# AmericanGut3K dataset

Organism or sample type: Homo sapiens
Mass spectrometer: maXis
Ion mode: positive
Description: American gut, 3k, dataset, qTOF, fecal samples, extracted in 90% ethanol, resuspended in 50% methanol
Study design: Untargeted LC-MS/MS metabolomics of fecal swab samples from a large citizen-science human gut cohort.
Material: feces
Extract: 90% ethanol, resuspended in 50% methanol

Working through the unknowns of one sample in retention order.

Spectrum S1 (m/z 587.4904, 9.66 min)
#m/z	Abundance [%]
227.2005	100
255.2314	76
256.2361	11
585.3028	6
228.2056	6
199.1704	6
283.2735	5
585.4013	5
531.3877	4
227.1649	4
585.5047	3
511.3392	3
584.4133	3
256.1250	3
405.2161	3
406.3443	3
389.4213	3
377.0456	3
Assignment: Best ion formula, uncertain: C34H67O7+. A better scan would help confirm this.
Assigned peaks: m/z 227.2005 C14H27O2+ | m/z 255.2314 C16H31O2+

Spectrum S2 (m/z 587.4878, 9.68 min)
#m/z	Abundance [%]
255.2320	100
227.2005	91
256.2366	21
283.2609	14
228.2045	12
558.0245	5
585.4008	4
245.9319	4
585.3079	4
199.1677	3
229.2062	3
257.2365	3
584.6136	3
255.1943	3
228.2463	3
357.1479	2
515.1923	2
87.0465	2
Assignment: Best ion formula, uncertain: C34H67O7+. A better scan would help confirm this.
Assigned peaks: m/z 227.2005 C14H27O2+ | m/z 255.2320 C16H31O2+ | m/z 283.2609 C18H35O2+

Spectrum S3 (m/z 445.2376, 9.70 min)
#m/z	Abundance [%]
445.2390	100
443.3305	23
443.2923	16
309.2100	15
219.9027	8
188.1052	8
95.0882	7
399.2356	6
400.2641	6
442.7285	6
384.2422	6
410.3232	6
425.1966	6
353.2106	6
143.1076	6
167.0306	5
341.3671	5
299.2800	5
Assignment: Best ion formula, uncertain: C27H30FN4O+. A better scan would help confirm this.

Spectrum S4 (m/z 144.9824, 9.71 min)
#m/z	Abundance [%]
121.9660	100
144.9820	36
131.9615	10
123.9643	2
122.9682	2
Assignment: Likely inorganic or metal-containing ion.

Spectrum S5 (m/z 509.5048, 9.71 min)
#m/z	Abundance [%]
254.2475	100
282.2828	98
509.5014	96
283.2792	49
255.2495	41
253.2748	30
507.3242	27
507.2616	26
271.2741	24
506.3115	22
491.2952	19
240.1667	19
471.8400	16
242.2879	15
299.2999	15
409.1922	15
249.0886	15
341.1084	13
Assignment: Best ion formula, uncertain: C32H65N2O2+. A better scan would help confirm this.

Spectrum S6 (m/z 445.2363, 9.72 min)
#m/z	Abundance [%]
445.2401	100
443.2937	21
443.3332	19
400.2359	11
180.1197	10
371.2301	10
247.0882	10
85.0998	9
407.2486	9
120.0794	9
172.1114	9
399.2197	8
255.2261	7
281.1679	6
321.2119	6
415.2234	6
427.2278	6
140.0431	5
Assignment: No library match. No confident formula. Losses from the precursor: CH2O to 415.2234.

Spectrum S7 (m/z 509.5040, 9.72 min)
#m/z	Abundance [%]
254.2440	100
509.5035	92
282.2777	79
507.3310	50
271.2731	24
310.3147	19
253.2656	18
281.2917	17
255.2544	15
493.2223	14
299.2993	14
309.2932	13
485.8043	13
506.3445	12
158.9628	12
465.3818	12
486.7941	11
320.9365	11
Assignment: Ion formula C32H65N2O2+; adduct and structure open. A better scan would help confirm this.

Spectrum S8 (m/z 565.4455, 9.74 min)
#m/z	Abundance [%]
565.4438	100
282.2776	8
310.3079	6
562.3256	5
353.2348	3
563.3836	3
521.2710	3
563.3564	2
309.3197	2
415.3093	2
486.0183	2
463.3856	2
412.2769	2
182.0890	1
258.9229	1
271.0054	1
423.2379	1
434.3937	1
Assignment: Best ion formula, uncertain: C32H62NaO6+. This ion alone may not settle the call.

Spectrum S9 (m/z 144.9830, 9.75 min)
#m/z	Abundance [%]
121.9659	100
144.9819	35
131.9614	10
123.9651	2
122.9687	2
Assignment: Best ion formula, uncertain: C5H2N2NaS+. A better scan would help confirm this. Some main peaks are unassigned, so the spectrum may be mixed.

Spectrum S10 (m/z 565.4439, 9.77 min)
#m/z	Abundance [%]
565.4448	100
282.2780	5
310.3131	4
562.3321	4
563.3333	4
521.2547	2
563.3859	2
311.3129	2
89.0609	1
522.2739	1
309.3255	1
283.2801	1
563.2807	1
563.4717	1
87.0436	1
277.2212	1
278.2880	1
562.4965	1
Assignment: Best ion formula, uncertain: C32H62NaO6+. This ion alone may not settle the call.

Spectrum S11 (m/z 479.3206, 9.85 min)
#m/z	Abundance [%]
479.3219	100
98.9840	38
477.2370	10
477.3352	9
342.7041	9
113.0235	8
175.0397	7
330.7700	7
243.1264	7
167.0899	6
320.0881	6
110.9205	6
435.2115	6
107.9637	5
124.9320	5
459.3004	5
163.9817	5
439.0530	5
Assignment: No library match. No confident formula.

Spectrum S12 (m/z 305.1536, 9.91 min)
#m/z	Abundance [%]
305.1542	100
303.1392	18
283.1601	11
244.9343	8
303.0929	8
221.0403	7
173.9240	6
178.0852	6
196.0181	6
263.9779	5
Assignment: Best ion formula, uncertain: C16H22ClN4+. A better scan would help confirm this.

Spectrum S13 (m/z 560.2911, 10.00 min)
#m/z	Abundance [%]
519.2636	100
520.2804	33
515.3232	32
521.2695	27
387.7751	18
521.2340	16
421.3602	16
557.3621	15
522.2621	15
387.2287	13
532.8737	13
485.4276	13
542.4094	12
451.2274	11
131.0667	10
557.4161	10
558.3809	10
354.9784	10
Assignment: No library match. No confident formula.

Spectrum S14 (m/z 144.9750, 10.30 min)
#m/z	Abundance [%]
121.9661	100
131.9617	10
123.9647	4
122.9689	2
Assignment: Likely inorganic or metal-containing ion.

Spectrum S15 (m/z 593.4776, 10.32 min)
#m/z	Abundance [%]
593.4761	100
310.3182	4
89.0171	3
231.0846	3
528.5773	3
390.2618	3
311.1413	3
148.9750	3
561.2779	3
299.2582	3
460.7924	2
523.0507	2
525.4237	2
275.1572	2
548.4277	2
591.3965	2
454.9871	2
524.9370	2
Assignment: Best ion formula, uncertain: C36H65O6+.
